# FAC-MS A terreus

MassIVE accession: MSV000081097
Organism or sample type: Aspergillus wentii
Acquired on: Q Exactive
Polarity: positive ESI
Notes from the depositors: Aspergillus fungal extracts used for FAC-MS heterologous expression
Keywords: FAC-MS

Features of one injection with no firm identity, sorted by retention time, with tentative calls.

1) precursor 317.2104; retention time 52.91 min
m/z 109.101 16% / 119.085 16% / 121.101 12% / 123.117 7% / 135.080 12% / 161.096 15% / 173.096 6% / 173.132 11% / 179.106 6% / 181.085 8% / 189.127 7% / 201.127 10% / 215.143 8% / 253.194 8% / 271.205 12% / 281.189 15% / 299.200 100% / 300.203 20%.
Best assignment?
By mass alone: 173.132 C13H17+, 135.080 C9H11O+, 123.117 C9H15+, 119.085 C9H11+, 109.101 C8H13+.

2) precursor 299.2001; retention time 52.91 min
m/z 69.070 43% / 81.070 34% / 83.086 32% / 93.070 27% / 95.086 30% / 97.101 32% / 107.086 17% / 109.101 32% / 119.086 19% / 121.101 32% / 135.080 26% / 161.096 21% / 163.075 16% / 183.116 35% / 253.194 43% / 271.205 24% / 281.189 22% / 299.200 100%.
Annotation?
By mass alone: 135.080 C9H11O+, 119.086 C9H11+, 109.101 C8H13+, 107.086 C8H11+, 97.101 C7H13+, 95.086 C7H11+, 93.070 C7H9+.

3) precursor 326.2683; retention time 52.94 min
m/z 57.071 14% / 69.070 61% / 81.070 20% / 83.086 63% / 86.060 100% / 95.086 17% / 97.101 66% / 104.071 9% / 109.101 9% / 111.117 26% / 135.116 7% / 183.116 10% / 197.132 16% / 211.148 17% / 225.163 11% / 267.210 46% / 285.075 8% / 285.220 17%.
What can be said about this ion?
By mass alone: 135.116 C10H15+, 111.117 C8H15+, 109.101 C8H13+, 104.071 C4H10NO2+, 97.101 C7H13+, 95.086 C7H11+, 86.060 C4H8NO+.

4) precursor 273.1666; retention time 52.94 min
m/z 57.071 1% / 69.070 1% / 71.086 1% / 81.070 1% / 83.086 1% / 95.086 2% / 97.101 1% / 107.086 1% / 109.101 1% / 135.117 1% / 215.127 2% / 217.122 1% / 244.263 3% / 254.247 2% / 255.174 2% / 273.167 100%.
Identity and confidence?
By mass alone: 135.117 C10H15+, 109.101 C8H13+, 107.086 C8H11+, 97.101 C7H13+.

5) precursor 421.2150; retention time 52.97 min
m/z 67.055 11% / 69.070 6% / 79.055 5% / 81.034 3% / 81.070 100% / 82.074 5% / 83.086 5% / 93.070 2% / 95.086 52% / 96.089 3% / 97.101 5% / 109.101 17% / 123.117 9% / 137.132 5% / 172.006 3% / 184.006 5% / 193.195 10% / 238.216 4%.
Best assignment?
By mass alone: 137.132 C10H17+, 123.117 C9H15+, 109.101 C8H13+, 95.086 C7H11+.

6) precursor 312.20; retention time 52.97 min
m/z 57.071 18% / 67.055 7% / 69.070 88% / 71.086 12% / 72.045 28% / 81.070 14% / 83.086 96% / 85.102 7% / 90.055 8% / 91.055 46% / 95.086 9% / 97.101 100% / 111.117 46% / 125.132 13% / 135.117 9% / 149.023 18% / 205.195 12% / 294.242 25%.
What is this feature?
By mass alone: 135.117 C10H15+, 125.132 C9H17+, 111.117 C8H15+, 97.101 C7H13+, 95.086 C7H11+, 91.055 C7H7+, 85.102 C6H13+.

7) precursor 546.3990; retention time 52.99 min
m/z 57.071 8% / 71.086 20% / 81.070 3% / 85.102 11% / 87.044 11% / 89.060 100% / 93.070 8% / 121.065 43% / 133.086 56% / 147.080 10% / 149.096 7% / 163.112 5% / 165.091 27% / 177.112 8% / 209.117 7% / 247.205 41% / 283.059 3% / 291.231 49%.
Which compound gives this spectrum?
By mass alone: 165.091 C10H13O2+, 149.096 C10H13O+, 133.086 C6H13O3+, 121.065 C8H9O+, 93.070 C7H9+.

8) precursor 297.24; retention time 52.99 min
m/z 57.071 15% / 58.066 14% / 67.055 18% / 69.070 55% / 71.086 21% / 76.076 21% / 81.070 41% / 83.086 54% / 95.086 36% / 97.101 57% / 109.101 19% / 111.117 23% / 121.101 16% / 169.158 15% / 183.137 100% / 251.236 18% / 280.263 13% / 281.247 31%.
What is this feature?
By mass alone: 169.158 C11H21O+, 97.101 C7H13+, 95.086 C7H11+.

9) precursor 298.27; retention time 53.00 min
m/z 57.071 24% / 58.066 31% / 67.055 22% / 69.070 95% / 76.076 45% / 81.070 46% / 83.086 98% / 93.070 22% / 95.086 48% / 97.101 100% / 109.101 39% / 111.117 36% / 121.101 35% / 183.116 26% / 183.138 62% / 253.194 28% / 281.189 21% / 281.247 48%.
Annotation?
By mass alone: 97.101 C7H13+, 95.086 C7H11+, 93.070 C7H9+.

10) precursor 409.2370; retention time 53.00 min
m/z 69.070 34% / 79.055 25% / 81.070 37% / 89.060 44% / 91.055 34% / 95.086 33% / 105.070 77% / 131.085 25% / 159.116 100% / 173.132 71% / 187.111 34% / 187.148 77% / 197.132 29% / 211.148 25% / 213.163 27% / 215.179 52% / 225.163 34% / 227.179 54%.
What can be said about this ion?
By mass alone: 173.132 C13H17+, 159.116 C12H15+, 131.085 C10H11+, 105.070 C8H9+, 95.086 C7H11+, 91.055 C7H7+, 89.060 C4H9O2+.

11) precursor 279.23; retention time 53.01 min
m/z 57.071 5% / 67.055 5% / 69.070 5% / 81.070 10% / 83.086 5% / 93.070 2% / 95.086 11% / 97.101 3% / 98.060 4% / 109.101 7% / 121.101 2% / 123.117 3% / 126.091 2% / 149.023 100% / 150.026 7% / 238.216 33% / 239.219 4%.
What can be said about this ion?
Unassigned.

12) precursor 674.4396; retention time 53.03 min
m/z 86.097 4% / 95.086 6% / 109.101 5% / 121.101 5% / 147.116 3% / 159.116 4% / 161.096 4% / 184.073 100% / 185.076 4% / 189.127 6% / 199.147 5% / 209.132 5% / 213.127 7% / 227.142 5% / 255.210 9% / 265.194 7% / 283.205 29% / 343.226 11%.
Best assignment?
By mass alone: 109.101 C8H13+, 95.086 C7H11+.

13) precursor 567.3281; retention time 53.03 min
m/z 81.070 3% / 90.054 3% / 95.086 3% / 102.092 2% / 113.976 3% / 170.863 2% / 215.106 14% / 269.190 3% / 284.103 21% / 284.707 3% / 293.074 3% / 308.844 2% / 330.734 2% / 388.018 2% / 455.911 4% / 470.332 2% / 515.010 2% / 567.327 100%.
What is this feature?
By mass alone: 102.092 C5H12NO+, 95.086 C7H11+, 90.054 C3H8NO2+.

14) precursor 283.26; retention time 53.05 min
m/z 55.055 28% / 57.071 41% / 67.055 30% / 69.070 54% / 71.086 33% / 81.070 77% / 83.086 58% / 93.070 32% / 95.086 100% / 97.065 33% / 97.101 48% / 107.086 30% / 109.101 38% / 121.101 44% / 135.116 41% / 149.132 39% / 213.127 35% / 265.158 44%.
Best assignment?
By mass alone: 83.086 C6H11+.

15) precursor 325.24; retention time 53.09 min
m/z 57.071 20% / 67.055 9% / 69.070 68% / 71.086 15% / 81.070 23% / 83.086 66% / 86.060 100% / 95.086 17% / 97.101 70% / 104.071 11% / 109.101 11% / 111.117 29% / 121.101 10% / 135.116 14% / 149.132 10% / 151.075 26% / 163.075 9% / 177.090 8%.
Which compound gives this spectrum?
By mass alone: 149.132 C11H17+, 135.116 C10H15+, 111.117 C8H15+, 109.101 C8H13+, 104.071 C4H10NO2+, 97.101 C7H13+, 95.086 C7H11+, 86.060 C4H8NO+.

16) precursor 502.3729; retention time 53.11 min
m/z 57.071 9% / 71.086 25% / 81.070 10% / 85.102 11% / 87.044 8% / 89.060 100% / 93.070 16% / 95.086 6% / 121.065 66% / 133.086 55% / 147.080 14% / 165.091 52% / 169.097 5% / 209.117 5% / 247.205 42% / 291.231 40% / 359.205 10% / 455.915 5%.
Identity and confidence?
By mass alone: 169.097 C8H13N2O2+, 147.080 C10H11O+, 133.086 C6H13O3+, 121.065 C8H9O+, 95.086 C7H11+, 93.070 C7H9+, 89.060 C4H9O2+, 85.102 C6H13+, 81.070 C6H9+.

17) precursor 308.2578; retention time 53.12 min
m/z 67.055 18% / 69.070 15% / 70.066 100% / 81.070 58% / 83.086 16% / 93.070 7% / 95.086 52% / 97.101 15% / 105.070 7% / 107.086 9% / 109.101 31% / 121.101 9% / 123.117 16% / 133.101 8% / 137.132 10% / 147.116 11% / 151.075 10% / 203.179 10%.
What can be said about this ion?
By mass alone: 151.075 C9H11O2+, 147.116 C11H15+, 137.132 C10H17+, 133.101 C10H13+, 123.117 C9H15+, 109.101 C8H13+, 107.086 C8H11+, 105.070 C8H9+, 97.101 C7H13+, 95.086 C7H11+, 93.070 C7H9+.

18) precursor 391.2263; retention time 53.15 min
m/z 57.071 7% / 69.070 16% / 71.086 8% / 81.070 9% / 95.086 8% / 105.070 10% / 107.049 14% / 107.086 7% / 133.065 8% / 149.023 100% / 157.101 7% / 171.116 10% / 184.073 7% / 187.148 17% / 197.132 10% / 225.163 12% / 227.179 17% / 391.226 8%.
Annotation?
By mass alone: 171.116 C13H15+, 157.101 C12H13+, 107.086 C8H11+, 107.049 C7H7O+, 105.070 C8H9+, 95.086 C7H11+.

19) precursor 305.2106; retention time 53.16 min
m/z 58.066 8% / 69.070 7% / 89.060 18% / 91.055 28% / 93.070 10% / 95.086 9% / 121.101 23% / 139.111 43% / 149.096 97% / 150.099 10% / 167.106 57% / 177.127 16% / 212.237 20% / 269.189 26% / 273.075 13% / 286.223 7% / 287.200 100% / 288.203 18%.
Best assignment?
By mass alone: 149.096 C10H13O+, 139.111 C9H15O+, 95.086 C7H11+, 93.070 C7H9+, 91.055 C7H7+, 89.060 C4H9O2+.

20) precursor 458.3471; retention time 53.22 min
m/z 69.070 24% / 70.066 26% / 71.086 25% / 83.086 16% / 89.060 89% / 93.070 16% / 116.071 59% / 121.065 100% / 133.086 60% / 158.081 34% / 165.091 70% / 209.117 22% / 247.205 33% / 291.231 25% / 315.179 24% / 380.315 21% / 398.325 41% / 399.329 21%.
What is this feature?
By mass alone: 158.081 C7H12NO3+, 133.086 C6H13O3+, 121.065 C8H9O+, 116.071 C5H10NO2+, 93.070 C7H9+, 89.060 C4H9O2+.

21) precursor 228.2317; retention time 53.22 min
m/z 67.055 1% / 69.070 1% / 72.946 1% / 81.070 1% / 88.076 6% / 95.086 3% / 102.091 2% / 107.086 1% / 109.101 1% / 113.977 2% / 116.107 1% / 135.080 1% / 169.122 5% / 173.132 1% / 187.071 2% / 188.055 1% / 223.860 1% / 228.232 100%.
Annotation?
By mass alone: 116.107 C6H14NO+, 102.091 C5H12NO+, 88.076 C4H10NO+.

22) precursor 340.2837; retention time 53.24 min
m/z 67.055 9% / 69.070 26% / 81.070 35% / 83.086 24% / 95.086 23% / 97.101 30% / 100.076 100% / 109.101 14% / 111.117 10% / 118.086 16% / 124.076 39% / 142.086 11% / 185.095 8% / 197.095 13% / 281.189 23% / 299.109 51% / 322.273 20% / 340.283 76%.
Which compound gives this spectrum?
By mass alone: 142.086 C7H12NO2+, 124.076 C7H10NO+, 118.086 C5H12NO2+, 111.117 C8H15+, 109.101 C8H13+, 100.076 C5H10NO+, 97.101 C7H13+, 95.086 C7H11+.

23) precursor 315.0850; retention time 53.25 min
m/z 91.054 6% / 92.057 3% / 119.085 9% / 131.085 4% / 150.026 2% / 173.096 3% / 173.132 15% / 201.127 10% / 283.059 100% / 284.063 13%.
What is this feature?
By mass alone: 91.054 C7H7+.

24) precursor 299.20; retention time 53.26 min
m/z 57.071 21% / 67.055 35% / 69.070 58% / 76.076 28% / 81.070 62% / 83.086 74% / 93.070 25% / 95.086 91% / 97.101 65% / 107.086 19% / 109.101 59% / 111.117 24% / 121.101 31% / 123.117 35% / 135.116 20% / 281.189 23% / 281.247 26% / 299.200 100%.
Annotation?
By mass alone: 135.116 C10H15+, 123.117 C9H15+, 111.117 C8H15+, 109.101 C8H13+, 107.086 C8H11+, 97.101 C7H13+, 95.086 C7H11+, 93.070 C7H9+.

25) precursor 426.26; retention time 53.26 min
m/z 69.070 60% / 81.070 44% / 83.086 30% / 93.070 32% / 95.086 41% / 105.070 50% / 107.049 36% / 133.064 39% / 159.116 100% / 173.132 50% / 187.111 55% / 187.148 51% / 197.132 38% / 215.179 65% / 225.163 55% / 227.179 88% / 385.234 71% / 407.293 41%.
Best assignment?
By mass alone: 173.132 C13H17+, 159.116 C12H15+, 107.049 C7H7O+, 105.070 C8H9+, 95.086 C7H11+, 93.070 C7H9+, 83.086 C6H11+.
